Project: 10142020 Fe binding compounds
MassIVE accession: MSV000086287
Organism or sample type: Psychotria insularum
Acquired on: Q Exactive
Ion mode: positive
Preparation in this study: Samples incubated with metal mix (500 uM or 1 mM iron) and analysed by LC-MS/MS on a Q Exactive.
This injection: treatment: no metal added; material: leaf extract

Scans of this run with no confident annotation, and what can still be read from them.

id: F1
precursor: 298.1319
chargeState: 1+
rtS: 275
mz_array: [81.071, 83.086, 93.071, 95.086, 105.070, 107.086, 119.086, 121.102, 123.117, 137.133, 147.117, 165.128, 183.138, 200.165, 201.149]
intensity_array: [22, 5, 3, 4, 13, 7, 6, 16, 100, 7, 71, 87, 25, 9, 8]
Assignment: Low-mass fragments fit 147.117 C11H15+, 137.133 C10H17+, 123.117 C9H15+, 121.102 C9H13+, 119.086 C9H11+, 107.086 C8H11+, 105.070 C8H9+, 81.071 C6H9+. Ranked ion formulas (unconfirmed): C14H21ClN3O2+, score 0.27.

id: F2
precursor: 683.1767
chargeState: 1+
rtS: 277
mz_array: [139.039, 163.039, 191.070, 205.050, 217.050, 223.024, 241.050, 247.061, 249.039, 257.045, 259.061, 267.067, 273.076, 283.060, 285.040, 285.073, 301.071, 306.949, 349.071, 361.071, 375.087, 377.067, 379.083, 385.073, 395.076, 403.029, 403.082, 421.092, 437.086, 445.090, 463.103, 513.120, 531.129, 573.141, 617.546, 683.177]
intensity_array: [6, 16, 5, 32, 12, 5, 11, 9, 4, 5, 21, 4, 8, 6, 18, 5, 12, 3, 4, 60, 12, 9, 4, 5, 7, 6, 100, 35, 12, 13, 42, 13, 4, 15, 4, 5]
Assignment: Ranked ion formulas (unconfirmed): C37H31O13+, score 0.56. If right, neutral C37H30O13, [M+H]+.

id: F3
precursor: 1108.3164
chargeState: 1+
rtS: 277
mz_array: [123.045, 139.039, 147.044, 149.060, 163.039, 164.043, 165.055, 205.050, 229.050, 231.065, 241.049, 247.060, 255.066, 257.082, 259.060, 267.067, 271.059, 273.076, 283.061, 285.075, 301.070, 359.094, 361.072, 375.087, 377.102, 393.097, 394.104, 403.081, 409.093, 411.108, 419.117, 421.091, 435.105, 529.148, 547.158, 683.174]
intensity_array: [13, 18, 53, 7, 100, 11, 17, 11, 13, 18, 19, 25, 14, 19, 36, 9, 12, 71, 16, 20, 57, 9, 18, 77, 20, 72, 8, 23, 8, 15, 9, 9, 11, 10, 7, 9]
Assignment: Low-mass fragments fit 139.039 C7H7O3+, 123.045 C7H7O2+.

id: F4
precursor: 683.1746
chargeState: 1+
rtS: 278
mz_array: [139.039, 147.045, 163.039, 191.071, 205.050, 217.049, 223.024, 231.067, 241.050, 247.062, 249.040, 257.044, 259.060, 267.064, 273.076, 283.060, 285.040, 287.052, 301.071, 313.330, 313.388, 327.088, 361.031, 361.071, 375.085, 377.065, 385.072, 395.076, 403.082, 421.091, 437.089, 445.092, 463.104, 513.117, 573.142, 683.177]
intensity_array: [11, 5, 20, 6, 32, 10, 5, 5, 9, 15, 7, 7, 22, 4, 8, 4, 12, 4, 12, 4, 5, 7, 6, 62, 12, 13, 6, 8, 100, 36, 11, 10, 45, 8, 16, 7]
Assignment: Ranked ion formulas (unconfirmed): C35H32NaO13+, score 0.08.

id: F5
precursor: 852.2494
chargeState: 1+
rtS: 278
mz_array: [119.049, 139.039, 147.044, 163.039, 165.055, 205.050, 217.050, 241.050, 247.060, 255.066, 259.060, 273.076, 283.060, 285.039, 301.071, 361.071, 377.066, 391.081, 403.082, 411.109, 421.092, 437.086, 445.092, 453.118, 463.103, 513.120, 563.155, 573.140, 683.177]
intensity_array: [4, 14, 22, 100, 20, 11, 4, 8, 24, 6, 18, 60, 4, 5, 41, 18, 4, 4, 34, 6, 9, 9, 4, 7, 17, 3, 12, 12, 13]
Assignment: Tentatively Oc1ccc(C2c3c4c(c(O)c(C5c6ccc(O)cc6OC(c6ccc(O)c(O)c6)C5O)c3OC(c3ccc(O)c(O)c3)C2O)CC(O)C(c2ccc(O)c(O)c2)O4)c(O)c1 or a related isomer (C45H38O16, [M+NH4]+). Class: Flavonoids. Confidence 0.52.
Structure candidates for C45H38O16 [M+NH4]+, most likely first: 19% Fisetinidol-(4beta->8)-catechin-(6->4beta)-ent-fisetinidol, Oc1ccc2c(c1)OC(c1ccc(O)c(O)c1)C(O)C2c1c(O)c2c(c(C3c4ccc(O)cc4OC(c4ccc(O)c(O)c4)C3O)c1O)OC(c1ccc(O)c(O)c1)C(O)C2; 10% Oc1ccc(C2c3c(O)c(C4c5ccc(O)cc5OC(c5ccc(O)c(O)c5)C4O)c4c(c3OC(c3ccc(O)c(O)c3)C2O)CC(O)C(c2ccc(O)c(O)c2)O4)c(O)c1; 3% Oc1ccc(C2c3c4c(c(O)c(C5c6ccc(O)cc6OC(c6ccc(O)c(O)c6)C5O)c3OC(c3ccc(O)c(O)c3)C2O)CC(O)C(c2ccc(O)c(O)c2)O4)c(O)c1; 68% none of these

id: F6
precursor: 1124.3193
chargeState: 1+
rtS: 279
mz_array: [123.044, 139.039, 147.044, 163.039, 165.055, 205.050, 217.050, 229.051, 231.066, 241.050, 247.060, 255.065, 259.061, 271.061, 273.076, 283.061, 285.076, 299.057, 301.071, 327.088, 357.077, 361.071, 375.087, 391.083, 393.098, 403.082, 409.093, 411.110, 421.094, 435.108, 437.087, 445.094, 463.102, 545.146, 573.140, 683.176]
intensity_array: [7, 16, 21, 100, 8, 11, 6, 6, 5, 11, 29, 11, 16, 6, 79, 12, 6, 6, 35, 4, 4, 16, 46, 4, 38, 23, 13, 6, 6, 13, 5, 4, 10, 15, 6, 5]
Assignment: Ion C60H54NO21+, likely [M+NH4]+ of C60H50O21; structure open. Class: Flavonoids. Confidence 0.80.
Structure candidates for C60H50O21 [M+NH4]+, most likely first: 14% Oc1ccc2c(c1)OC(c1ccc(O)c(O)c1)C(O)C2c1cc2c(cc1O)OC(c1ccc(O)c(O)c1)C(O)C2c1c(O)c(C2c3ccc(O)cc3OC(c3ccc(O)c(O)c3)C2O)c(O)c2c1OC(c1ccc(O)c(O)c1)C(O)C2; 7% Oc1ccc2c(c1)OC(c1ccc(O)c(O)c1)C(O)C2c1cc2c(cc1O)OC(c1ccc(O)c(O)c1)C(O)C2c1cc2c(cc1O)OC(c1ccc(O)c(O)c1)C(O)C2c1c(O)cc2c(c1O)CC(O)C(c1ccc(O)c(O)c1)O2; 4% Oc1ccc2c(c1)OC(c1ccc(O)c(O)c1)C(O)C2c1cc2c(cc1O)OC(c1ccc(O)c(O)c1)C(O)C2c1c(O)c2c(c(C3c4ccc(O)cc4OC(c4ccc(O)c(O)c4)C3O)c1O)OC(c1ccc(O)c(O)c1)C(O)C2; 75% none of these

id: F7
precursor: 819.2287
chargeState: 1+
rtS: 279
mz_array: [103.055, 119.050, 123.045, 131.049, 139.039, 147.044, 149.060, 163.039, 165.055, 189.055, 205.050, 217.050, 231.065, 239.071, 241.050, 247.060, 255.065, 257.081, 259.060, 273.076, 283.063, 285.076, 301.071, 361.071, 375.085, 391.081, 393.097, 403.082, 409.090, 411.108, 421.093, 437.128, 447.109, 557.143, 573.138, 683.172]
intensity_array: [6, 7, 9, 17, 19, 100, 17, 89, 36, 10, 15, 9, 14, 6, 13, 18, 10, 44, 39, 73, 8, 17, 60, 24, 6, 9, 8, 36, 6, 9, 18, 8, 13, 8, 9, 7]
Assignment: Ion C45H39O15+, likely [M+H]+ of C45H38O15; structure open. Class: Flavonoids. Confidence 0.99.
Structure candidates for C45H38O15 [M+H]+, most likely first: 7% Oc1ccc(C2c3c(O)c(C4CC(c5ccc(O)c(O)c5)Oc5cc(O)ccc54)c4c(c3OC(c3ccc(O)c(O)c3)C2O)CC(O)C(c2ccc(O)c(O)c2)O4)c(O)c1 (in silico); 3% Oc1ccc(C2c3c4c(c(O)c(C5CC(c6ccc(O)c(O)c6)Oc6cc(O)ccc65)c3OC(c3ccc(O)c(O)c3)C2O)CC(O)C(c2ccc(O)c(O)c2)O4)c(O)c1 (in silico); 90% none of these

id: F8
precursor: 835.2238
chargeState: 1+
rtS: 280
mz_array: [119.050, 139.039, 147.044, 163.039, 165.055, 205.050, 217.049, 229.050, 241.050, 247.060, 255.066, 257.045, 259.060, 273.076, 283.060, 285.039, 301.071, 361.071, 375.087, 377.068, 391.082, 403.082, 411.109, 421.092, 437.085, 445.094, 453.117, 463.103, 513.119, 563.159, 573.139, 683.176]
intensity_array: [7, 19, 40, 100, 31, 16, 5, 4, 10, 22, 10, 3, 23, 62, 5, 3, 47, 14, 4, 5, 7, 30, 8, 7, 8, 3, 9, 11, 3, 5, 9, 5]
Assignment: Tentatively Oc1ccc(C2c3c4c(c(O)c(C5c6ccc(O)cc6OC(c6ccc(O)c(O)c6)C5O)c3OC(c3ccc(O)c(O)c3)C2O)CC(O)C(c2ccc(O)c(O)c2)O4)c(O)c1 or a related isomer (C45H38O16, [M+H]+). Class: Flavonoids. Confidence 0.52.
Structure candidates for C45H38O16 [M+H]+, most likely first: 14% Fisetinidol-(4beta->8)-catechin-(6->4beta)-ent-fisetinidol, Oc1ccc2c(c1)OC(c1ccc(O)c(O)c1)C(O)C2c1c(O)c2c(c(C3c4ccc(O)cc4OC(c4ccc(O)c(O)c4)C3O)c1O)OC(c1ccc(O)c(O)c1)C(O)C2; 7% Oc1ccc(C2c3c(O)c(C4c5ccc(O)cc5OC(c5ccc(O)c(O)c5)C4O)c4c(c3OC(c3ccc(O)c(O)c3)C2O)CC(O)C(c2ccc(O)c(O)c2)O4)c(O)c1; 4% Oc1ccc(C2c3c4c(c(O)c(C5c6ccc(O)cc6OC(c6ccc(O)c(O)c6)C5O)c3OC(c3ccc(O)c(O)c3)C2O)CC(O)C(c2ccc(O)c(O)c2)O4)c(O)c1; 75% none of these
